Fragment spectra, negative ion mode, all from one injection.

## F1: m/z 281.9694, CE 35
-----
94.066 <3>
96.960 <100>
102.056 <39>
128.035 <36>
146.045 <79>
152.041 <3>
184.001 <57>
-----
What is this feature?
Unknown. RT 6.1 min.

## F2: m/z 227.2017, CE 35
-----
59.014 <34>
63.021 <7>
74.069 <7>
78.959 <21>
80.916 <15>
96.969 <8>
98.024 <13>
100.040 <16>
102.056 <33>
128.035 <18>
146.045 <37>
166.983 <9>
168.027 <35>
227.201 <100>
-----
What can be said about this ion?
Likely formula C14H28O2 ([M-H]-, ion C14H27O2-). Much of the strong signal is not assigned to this ion. RT 6.1 min.

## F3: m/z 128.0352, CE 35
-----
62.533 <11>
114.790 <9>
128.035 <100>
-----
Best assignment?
The ion is C5H6NO3-. Another ion of the same compound would help confirm this. RT 6.1 min.

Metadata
Organism or sample type: Vibrio cholerae
Instrument: Thermo Fusion Orbitrap
Study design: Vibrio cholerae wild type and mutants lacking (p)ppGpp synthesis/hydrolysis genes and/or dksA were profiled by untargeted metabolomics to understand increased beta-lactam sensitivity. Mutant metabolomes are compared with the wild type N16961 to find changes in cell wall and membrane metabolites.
Material: bacterial cells
Strain: N16961 background
Method: hilic neg
Sample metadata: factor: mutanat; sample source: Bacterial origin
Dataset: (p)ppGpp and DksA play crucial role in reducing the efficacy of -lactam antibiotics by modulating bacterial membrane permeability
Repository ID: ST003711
